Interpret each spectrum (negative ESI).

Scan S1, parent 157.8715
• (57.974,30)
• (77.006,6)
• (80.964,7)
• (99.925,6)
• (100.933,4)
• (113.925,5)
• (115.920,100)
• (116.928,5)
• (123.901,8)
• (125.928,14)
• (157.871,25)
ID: Likely inorganic or metal-containing ion. The spectrum may be mixed. RT 820 s. Energy setting: 30.

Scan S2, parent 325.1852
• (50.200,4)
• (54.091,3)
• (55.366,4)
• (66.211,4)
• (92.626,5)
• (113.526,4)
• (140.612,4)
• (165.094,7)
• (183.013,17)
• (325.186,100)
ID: Ion formula probably C18H29O3S-. A better scan would help confirm this. RT 823 s. Energy setting: 30.

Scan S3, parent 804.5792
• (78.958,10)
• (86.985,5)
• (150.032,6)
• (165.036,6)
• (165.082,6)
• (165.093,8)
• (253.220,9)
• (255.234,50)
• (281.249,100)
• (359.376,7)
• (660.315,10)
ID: Likely the lipid PC 34:1 (C42H82NO8P, [M+HCOO]-). RT 823 s. Energy setting: 30.
Peak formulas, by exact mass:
165.093 = C10H13O2-
253.220 = C16H29O2-
255.234 = C16H31O2-
281.249 = C18H33O2-

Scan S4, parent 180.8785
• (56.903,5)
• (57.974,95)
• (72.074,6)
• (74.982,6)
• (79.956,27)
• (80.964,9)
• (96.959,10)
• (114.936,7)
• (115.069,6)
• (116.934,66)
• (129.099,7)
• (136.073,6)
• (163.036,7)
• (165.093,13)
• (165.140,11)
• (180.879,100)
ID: Likely inorganic or metal-containing ion. RT 825 s. Energy setting: 30.

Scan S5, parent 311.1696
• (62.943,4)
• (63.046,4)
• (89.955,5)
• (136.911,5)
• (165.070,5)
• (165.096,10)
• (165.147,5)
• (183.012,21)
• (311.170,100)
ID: Ion formula probably C17H27O3S-. A better scan would help confirm this. RT 826 s. Energy setting: 30.
Ranked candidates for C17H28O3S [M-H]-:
C11-LAS, CCCCCCC(CCCC)c1ccc(S(=O)(=O)O)cc1 (0.13)
4-undecan-3-ylbenzenesulfonic acid, CCCCCCCCC(CC)c1ccc(S(=O)(=O)O)cc1 (0.05)
4-undecylbenzenesulfonic acid, CCCCCCCCCCCc1ccc(S(=O)(=O)O)cc1 (0.03)
not listed (0.79)
Peak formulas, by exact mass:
63.046 = C2H7O2-
165.096 = C7H17O2S- loss of C10H10O
183.012 = C8H7O3S- loss of C9H20
311.170 = precursor

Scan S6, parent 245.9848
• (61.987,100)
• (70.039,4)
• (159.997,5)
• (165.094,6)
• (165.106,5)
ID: Likely inorganic or metal-containing ion. A better scan would help confirm this. RT 831 s. Energy setting: 30.

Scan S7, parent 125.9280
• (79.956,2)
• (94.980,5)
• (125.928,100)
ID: Likely inorganic or metal-containing ion. A better scan would help confirm this. RT 833 s. Energy setting: 30.

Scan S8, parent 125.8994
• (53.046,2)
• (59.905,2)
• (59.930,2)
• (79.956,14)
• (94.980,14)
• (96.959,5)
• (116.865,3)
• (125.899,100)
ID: Likely inorganic or metal-containing ion. The spectrum may be mixed. RT 835 s. Energy setting: 30.

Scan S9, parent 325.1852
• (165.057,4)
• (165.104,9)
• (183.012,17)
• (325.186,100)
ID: Ion formula probably C18H29O3S-. A better scan would help confirm this. RT 839 s. Energy setting: 30.
Ranked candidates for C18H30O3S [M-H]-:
Dodecylbenzenesulfonic acid, CCCCCCCCCCCCc1ccc(S(=O)(=O)O)cc1 (0.27)
4-dodecan-3-ylbenzenesulfonic acid, CCCCCCCCCC(CC)c1ccc(S(=O)(=O)O)cc1 (0.04)
not listed (0.69)
Peak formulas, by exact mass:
165.057 = C9H9O3- loss of C9H20S
183.012 = C8H7O3S- loss of C10H22
325.186 = precursor

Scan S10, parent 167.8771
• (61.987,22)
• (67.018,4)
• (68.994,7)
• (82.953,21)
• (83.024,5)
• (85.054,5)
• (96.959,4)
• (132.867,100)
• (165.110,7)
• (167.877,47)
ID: Likely inorganic or metal-containing ion. RT 842 s. Energy setting: 30.

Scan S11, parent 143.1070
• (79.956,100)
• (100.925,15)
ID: Likely inorganic or metal-containing ion. The spectrum may be mixed. RT 842 s. Energy setting: 30.

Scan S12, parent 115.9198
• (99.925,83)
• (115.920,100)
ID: Likely inorganic or metal-containing ion. RT 842 s. Energy setting: 30.

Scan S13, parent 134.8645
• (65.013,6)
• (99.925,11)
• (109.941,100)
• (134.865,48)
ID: Likely inorganic or metal-containing ion. The spectrum may be mixed. RT 843 s. Energy setting: 30.

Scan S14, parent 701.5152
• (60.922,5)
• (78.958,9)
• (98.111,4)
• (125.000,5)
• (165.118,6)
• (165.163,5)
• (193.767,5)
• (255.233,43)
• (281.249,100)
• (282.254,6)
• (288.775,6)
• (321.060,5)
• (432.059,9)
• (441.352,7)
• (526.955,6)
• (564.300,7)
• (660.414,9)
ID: Tentatively CCCCCC=CCCCCCCCCCCC(=O)OC(COC(=O)CCCCCCCCCCCCCCC)COP(=O)(O)OCC or a related isomer (C39H75O8P, [M-H]-). A better scan would help confirm this. RT 843 s. Energy setting: 30.
Ranked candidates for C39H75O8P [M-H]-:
1-palmitoyl-2-oleoyl-glycero-3-phosphoethanol, CCCCCCCCC=CCCCCCCCC(=O)OC(COC(=O)CCCCCCCCCCCCCCC)COP(=O)(O)OCC (0.24)
CCCCCCCCC=CCCCCCCCC(=O)OCC(COP(=O)(O)OCC)OC(=O)CCCCCCCCCCCCCCC (0.19)
CCCCCC=CCCCCCCCCCCC(=O)OC(COC(=O)CCCCCCCCCCCCCCC)COP(=O)(O)OCC (0.19)
not listed (0.38)
Peak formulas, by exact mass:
125.000 = C2H6O4P-
255.233 = C16H31O2-
281.249 = C18H33O2-
441.352 = C26H50O3P-

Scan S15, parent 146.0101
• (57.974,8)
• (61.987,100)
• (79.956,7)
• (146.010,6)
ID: Likely inorganic or metal-containing ion. RT 848 s. Energy setting: 30.

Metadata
Source: Homo sapiens
Instrument: Thermo Q Exactive Orbitrap
Material: cultured cells
Strain: 5637 bladder cancer cell line
Treatment: normoxia (control)
Method: negative mode, reversed phase
Time: 24 h
Sample metadata: sample source: 5637 cells
Data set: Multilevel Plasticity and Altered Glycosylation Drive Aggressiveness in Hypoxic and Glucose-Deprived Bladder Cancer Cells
